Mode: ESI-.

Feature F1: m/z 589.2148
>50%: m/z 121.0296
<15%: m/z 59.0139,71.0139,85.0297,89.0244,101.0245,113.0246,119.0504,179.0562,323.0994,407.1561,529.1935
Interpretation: Candidate ion formulas, none certain: C26H37O15- (100% of fragment height). Under C26H37O15-: main product ions: 121.0296 C7H5O2-, 59.0139 C2H3O2-. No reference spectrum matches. Collision energy 27.5.

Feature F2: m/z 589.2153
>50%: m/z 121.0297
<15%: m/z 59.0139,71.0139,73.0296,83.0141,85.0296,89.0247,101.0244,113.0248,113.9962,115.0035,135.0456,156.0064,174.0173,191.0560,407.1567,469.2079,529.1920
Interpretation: Candidate ion formulas, none certain: C26H37O15- (100% of fragment height). Under C26H37O15-: fragment formulas: 121.0297 C7H5O2-, 59.0139 C2H3O2-. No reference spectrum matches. Collision energy 27.5.

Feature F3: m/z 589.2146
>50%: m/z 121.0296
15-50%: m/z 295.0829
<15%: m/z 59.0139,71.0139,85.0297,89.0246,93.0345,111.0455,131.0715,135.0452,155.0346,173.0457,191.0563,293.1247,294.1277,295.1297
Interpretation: Candidate ion formulas, none certain: C26H37O15- (93% of fragment height). Under C26H37O15-: fragment formulas: 295.0829 C14H15O7-, 191.0563 C7H11O6-, 121.0296 C7H5O2-. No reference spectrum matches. Collision energy 27.5.

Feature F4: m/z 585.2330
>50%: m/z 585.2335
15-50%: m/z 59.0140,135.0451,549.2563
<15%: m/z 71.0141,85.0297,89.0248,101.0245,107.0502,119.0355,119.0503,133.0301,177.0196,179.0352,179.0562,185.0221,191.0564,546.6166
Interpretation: Neutral losses: HCl to 549.2563. By mass alone: 119.0355 C4H7O4-, 107.0502 C7H7O-, 101.0245 C4H5O3-, 89.0248 C3H5O3-, 85.0297 C4H5O2-, 71.0141 C3H3O2-, 59.0140 C2H3O2-. No formula scored well. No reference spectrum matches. Collision energy 27.5.

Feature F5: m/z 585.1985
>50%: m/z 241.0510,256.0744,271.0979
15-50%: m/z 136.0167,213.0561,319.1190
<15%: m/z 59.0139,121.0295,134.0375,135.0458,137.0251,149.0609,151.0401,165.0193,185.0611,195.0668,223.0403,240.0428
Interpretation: Candidate ion formulas, none certain: C30H33O12- (98% of fragment height). Top candidate: [M-H]- of C30H34O12. Under C30H33O12-: fragments: 319.1190 C17H19O6-, 271.0979 C16H15O4-, 241.0510 C14H9O4-, 213.0561 C13H9O3-, 165.0193 C8H5O4-, 151.0401 C8H7O3-, 121.0295 C7H5O2-. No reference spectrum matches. Collision energy 27.5.

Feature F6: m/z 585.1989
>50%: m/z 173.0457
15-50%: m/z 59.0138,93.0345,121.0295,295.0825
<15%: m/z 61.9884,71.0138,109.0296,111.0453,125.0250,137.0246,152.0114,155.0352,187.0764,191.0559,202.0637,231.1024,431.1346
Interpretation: By mass alone: 155.0352 C7H7O4-, 125.0250 C6H5O3-, 111.0453 C6H7O2-, 109.0296 C6H5O2-, 93.0345 C6H5O-, 71.0138 C3H3O2-, 59.0138 C2H3O2-. Candidate ion formulas, none certain: C30H33O12- (96% of fragment height). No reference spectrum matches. Collision energy 27.5.

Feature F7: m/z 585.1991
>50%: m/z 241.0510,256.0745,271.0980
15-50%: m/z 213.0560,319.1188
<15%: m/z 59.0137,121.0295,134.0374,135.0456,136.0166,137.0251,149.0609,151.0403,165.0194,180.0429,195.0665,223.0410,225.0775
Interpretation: Candidate ion formulas, none certain: C30H33O12- (100% of fragment height). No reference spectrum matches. Collision energy 27.5.

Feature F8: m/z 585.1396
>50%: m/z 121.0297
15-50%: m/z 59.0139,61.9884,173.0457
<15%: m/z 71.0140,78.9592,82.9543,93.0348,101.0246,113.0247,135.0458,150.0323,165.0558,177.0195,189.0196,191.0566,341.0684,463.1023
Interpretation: By mass alone: 101.0246 C4H5O3-, 93.0348 C6H5O-, 71.0140 C3H3O2-, 59.0139 C2H3O2-. No formula scored well. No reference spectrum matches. Collision energy 27.5.

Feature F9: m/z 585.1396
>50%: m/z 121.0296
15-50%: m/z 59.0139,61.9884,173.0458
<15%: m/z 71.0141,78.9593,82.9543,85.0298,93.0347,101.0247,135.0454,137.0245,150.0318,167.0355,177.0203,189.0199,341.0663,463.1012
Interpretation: By mass alone: 173.0458 C7H9O5-, 101.0247 C4H5O3-, 93.0347 C6H5O-, 85.0298 C4H5O2-, 71.0141 C3H3O2-, 59.0139 C2H3O2-. No formula scored well. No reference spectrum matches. Collision energy 27.5.

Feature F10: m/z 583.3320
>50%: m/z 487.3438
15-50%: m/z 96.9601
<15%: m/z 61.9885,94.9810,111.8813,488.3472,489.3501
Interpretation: Candidate ion formulas, none certain: C32H47N4O4S- (87% of fragment height). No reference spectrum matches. Collision energy 27.5.

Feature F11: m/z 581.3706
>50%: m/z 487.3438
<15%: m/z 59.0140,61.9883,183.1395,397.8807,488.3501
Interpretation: Candidate ion formulas, none certain: C33H49N4O5- (94% of fragment height). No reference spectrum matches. Collision energy 27.5.

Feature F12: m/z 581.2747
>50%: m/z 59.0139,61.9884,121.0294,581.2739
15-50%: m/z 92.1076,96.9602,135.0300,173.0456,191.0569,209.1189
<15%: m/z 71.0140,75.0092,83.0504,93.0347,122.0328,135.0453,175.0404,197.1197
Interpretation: By mass alone: 93.0347 C6H5O-, 83.0504 C5H7O-, 75.0092 C2H3O3-, 71.0140 C3H3O2-, 59.0139 C2H3O2-. Candidate ion formulas, none certain: C25H45N2O11S- (86% of fragment height). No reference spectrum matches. Collision energy 27.5.

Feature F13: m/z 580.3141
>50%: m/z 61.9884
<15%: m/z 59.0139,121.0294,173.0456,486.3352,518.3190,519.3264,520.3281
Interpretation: By mass alone: 59.0139 C2H3O2-. Candidate ion formulas, none certain: C30H46NO10- (82% of fragment height). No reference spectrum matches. Collision energy 27.5.

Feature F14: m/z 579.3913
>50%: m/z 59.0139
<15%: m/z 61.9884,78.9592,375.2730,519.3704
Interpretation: By mass alone: 59.0139 C2H3O2-. Candidate ion formulas, none certain: C34H51N4O4- (87% of fragment height). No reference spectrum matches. Collision energy 27.5.

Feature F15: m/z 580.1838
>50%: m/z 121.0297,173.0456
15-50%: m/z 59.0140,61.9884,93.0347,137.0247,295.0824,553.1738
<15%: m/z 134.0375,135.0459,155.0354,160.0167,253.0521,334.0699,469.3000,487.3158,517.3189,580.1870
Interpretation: Neutral losses: HCN to 553.1738. By mass alone: 155.0354 C7H7O4-, 93.0347 C6H5O-, 59.0140 C2H3O2-. Candidate ion formulas, none certain: C30H30NO11- (91% of fragment height). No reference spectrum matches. Collision energy 27.5.

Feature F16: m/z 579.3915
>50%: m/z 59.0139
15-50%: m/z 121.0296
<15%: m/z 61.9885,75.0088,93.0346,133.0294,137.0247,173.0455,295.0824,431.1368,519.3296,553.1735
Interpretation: By mass alone: 93.0346 C6H5O-, 59.0139 C2H3O2-. Candidate ion formulas, none certain: C33H55O8- (79% of fragment height). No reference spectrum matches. Collision energy 27.5.

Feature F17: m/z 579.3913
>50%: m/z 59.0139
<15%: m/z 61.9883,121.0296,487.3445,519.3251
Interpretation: By mass alone: 59.0139 C2H3O2-. Candidate ion formulas, none certain: C34H51N4O4- (100% of fragment height). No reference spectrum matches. Collision energy 27.5.

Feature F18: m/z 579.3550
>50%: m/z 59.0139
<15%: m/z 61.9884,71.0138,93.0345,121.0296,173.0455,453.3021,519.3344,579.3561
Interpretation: By mass alone: 59.0139 C2H3O2-. Candidate ion formulas, none certain: C33H47N4O5- (100% of fragment height); C32H51O9- (93% of fragment height). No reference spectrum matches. Collision energy 27.5.

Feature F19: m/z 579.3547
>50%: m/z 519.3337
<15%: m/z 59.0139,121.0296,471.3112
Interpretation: Best ion formula, uncertain: C32H51O9-. Confidence 0.89. Collision energy 27.5.
Fragment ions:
59.0139 C2H3O2-
471.3112 C29H43O5-
519.3337 C30H47O7- (C2H4O2 lost)

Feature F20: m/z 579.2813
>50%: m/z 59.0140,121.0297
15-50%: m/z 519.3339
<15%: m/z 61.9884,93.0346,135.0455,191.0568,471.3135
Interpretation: Best ion formula, uncertain: C30H43O11-. Confidence 0.58. Collision energy 27.5.
Fragment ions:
59.0140 C2H3O2-
121.0297 C7H5O2-

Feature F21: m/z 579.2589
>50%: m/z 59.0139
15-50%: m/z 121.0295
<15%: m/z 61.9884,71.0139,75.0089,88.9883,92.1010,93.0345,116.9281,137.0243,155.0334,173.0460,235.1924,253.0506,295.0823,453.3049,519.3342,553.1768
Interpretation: Best ion formula, uncertain: C33H39O9-. Confidence 0.51. Collision energy 27.5.
Fragment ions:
59.0139 C2H3O2-
75.0089 C2H3O3-
93.0345 C6H5O-
121.0295 C7H5O2-
137.0243 C7H5O3-
173.0460 C7H9O5-
253.0506 C15H9O4-

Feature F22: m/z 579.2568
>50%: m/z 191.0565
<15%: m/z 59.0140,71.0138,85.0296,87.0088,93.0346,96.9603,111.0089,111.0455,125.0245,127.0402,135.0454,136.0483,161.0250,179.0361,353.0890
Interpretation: By mass alone: 85.0296 C4H5O2-. Candidate ion formulas, none certain: C28H39N2O11- (89% of fragment height). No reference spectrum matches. Collision energy 27.5.

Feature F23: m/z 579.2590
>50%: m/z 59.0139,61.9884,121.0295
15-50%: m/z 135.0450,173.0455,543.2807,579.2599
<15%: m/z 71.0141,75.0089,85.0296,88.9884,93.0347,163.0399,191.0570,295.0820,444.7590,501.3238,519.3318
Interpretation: Best ion formula, uncertain: C33H39O9-. Confidence 0.51. Collision energy 27.5.
Fragment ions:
59.0139 C2H3O2-
71.0141 C3H3O2-
85.0296 C4H5O2-
88.9884 C2HO4-
93.0347 C6H5O-
121.0295 C7H5O2-
135.0450 C8H7O2-
163.0399 C9H7O3-
173.0455 C7H9O5-
295.0820 C14H15O7-
579.2599 C33H39O9- (precursor)

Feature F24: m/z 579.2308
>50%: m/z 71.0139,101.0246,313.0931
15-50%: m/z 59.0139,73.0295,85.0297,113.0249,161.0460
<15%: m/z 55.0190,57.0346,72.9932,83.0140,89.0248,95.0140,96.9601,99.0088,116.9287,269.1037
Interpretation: Candidate ion formulas, none certain: C25H39O15- (94% of fragment height). Under C25H39O15-: assigned ions: 313.0931 C14H17O8-, 269.1037 C13H17O6-, 161.0460 C6H9O5-, 113.0249 C5H5O3-, 101.0246 C4H5O3-, 99.0088 C4H3O3-, 95.0140 C5H3O2-, 89.0248 C3H5O3-, 85.0297 C4H5O2-, 83.0140 C4H3O2-, 73.0295 C3H5O2-, 72.9932 C2HO3-, 71.0139 C3H3O2-, 59.0139 C2H3O2-, 57.0346 C3H5O-, 55.0190 C3H3O-. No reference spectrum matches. Collision energy 27.5.

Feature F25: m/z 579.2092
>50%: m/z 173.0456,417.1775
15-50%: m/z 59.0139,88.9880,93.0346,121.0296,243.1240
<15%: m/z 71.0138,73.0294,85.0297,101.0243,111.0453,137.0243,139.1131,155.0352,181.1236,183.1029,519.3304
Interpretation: Candidate ion formulas, none certain: C28H35O13- (97% of fragment height). Top candidate: [M-H]- of C28H36O13. Under C28H35O13-: fragments: 417.1775 C19H29O10-, 243.1240 C12H19O5-, 183.1029 C10H15O3-, 181.1236 C11H17O2-, 173.0456 C7H9O5-, 155.0352 C7H7O4-, 139.1131 C9H15O-, 137.0243 C7H5O3-, 121.0296 C7H5O2-, 111.0453 C6H7O2-, 101.0243 C4H5O3-, 93.0346 C6H5O-, 88.9880 C2HO4-, 85.0297 C4H5O2-, 73.0294 C3H5O2-, 71.0138 C3H3O2-, 59.0139 C2H3O2-. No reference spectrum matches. Collision energy 27.5.

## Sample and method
Species named by the depositors: Prunus persica
Instrument: Q Exactive
Study: Reference metabolome of Prunus persica, several tissues, redundant spectra removed
